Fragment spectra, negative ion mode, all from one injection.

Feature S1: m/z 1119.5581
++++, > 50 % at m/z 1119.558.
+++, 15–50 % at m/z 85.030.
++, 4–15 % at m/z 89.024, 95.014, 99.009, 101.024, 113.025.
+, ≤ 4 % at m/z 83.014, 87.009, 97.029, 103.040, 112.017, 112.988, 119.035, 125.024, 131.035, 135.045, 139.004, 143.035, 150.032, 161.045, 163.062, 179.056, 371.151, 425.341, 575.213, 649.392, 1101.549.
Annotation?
Tentatively CC1OC(OC2C(OC3C(O)C(C(=O)O)OC(OC4CCC5(C)C(CCC6(C)C5CC=C5C7CC(C)(C)CC(O)C7(CO)C(O)CC56C)C4(C)C)C3OC3OC(CO)C(O)C(O)C3O)OC(CO)C(O)C2O)C(O)C(O)C1O or a related isomer (C54H88O24, [M-H]-). Energy setting: 27.5.
Peak assignments: 1119.558 precursor; 1101.549 C54H85O23- (loss of H2O); 371.151 C21H23O6-; 163.062 C6H11O5-; 161.045 C6H9O5-; 143.035 C6H7O4-; 135.045 C8H7O2-; 131.035 C5H7O4-; 125.024 C6H5O3-; 119.035 C4H7O4-; 113.025 C5H5O3-; 112.988 C4HO4-; 103.040 C4H7O3-; 101.024 C4H5O3-; 99.009 C4H3O3-; 97.029 C5H5O2-; 95.014 C5H3O2-; 89.024 C3H5O3-; 87.009 C3H3O3-; 85.030 C4H5O2-; 83.014 C4H3O2-

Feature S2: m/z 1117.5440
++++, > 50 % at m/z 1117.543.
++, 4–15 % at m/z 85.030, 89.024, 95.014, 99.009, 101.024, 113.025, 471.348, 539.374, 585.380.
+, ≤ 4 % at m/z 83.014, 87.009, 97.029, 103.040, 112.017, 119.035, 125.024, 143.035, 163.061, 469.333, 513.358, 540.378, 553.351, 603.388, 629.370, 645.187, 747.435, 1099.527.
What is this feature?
Tentatively Lablaboside B, CC1OC(OC2C(OC3C(OC4CCC5(C)C(CCC6(C)C5CC=C5C7CC(C)(C)CCC7(C(=O)OC7OC(CO)C(O)C(O)C7O)CCC56C)C4(C)CO)OC(C(=O)O)C(O)C3O)OC(CO)C(O)C2O)C(O)C(O)C1O or a related isomer (C54H86O24, [M-H]-). Energy setting: 27.5.
Peak assignments: 1117.543 precursor; 747.435 C41H63O12-; 629.370 C36H53O9-; 471.348 C30H47O4-; 469.333 C30H45O4-; 163.061 C6H11O5-; 143.035 C6H7O4-; 125.024 C6H5O3-; 119.035 C4H7O4-; 113.025 C5H5O3-; 103.040 C4H7O3-; 101.024 C4H5O3-; 99.009 C4H3O3-; 97.029 C5H5O2-; 95.014 C5H3O2-; 89.024 C3H5O3-; 87.009 C3H3O3-; 85.030 C4H5O2-; 83.014 C4H3O2-

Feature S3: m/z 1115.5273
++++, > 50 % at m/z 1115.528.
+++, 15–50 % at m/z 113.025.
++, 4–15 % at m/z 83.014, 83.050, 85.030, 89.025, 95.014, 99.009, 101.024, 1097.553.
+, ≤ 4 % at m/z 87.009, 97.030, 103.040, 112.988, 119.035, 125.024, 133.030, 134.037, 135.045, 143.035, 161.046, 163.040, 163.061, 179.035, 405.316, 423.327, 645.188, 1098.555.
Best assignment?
Ion formula probably C54H83O24-. Energy setting: 27.5.
Peak assignments: 1115.528 precursor; 423.327 C29H43O2-; 179.035 C9H7O4-; 163.061 C6H11O5-; 163.040 C9H7O3-; 161.046 C6H9O5-; 143.035 C6H7O4-; 135.045 C8H7O2-; 133.030 C8H5O2-; 125.024 C6H5O3-; 119.035 C4H7O4-; 113.025 C5H5O3-; 112.988 C4HO4-; 103.040 C4H7O3-; 101.024 C4H5O3-; 99.009 C4H3O3-; 97.030 C5H5O2-; 95.014 C5H3O2-; 89.025 C3H5O3-; 87.009 C3H3O3-; 85.030 C4H5O2-; 83.050 C5H7O-; 83.014 C4H3O2-

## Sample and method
Organism listed for the study: Pterocarpus macrocarpus
Instrument: Q Exactive
Title: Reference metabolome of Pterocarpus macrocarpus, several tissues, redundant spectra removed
